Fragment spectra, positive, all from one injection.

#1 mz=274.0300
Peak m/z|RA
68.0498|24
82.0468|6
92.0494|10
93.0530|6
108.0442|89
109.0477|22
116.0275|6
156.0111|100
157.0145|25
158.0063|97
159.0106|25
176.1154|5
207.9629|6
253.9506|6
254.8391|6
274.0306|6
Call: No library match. Formula: undetermined. Retention time: 152 s.

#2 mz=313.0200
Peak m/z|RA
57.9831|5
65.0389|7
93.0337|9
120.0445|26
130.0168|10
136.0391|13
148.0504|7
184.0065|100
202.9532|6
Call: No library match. Formula: undetermined. Retention time: 176 s.

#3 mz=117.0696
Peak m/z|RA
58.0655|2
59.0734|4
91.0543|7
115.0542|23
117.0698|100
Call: Composition C9H9+; not identified further. Retention time: 260 s.

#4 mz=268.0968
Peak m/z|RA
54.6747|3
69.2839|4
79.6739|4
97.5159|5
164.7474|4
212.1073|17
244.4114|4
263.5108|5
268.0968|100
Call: Composition C16H14NO3+; not identified further. A better scan would help confirm this. Retention time: 351 s.

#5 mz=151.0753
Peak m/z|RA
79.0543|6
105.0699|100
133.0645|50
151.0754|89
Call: C9H11O2+; most likely C9H10O2 as [M+H]+. No structure assigned. (p = 0.87). Retention time: 368 s.
Peaks: 79.0543 = C6H7+ loss of C3H4O2 | 105.0699 = C8H9+ loss of CH2O2 | 133.0645 = C9H9O+ loss of H2O | 151.0754 = C9H11O2+ precursor
Possible structures for C9H10O2 [M+H]+ (probability): Hydrocinnamic acid, O=C(O)CCc1ccccc1 0.30 | CC(=O)c1cc(C)ccc1O 0.05 | not listed 0.65

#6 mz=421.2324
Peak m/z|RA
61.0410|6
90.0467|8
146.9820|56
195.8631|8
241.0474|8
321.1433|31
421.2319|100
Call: Tentatively Tri(butoxyethyl)phosphate, CCCCOCCOP(=O)(OCCOCCCC)OCCOCCCC (C18H39O7P, [M+Na]+). Likely class: Organic phosphoric acids and derivatives. (p = 0.56). Retention time: 392 s.
Peaks: 90.0467 = C7H6+• | 146.9820 = C2H5NaO4P+ | 321.1433 = C12H27NaO6P+ | 421.2319 = C18H39NaO7P+ precursor
Possible structures for C18H39O7P [M+Na]+ (probability): Tri(butoxyethyl)phosphate, CCCCOCCOP(=O)(OCCOCCCC)OCCOCCCC 0.66 | 2-[2-(2-dodecoxyethoxy)ethoxy]ethyl dihydrogen phosphate, CCCCCCCCCCCCOCCOCCOCCOP(=O)(O)O 0.06 | not listed 0.28

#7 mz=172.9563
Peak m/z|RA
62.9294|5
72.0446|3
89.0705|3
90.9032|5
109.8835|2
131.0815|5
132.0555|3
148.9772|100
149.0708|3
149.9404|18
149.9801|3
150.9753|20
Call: Likely inorganic or metal-containing ion. (p = 0.80). Retention time: 706 s.

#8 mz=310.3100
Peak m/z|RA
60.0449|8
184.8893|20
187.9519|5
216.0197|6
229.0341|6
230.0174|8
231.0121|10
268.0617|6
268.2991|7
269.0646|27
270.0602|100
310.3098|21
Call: Ion formula probably C20H40NO+. Some main peaks are unassigned, so the spectrum may be mixed. Retention time: 707 s.

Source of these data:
Species: Mus musculus
Mass spectrometer: Q Exactive
Preparation in this study: Fecal pellets extracted in 50% methanol with bead homogenization, dried and resuspended in 50% methanol with sulfadimethoxine. Injected 5 uL on a C18 Kinetex column, water/acetonitrile with formic acid, Q Exactive positive mode DDA.
Method: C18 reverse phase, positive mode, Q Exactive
Material: six standard mix (sulfamethazine, sulfamethizole, sulfachloropyridazine, amitriptyline, coumarin 314)
Strain: C57BL/6N
Run type: standard
Dataset: ONR Primary - Stool
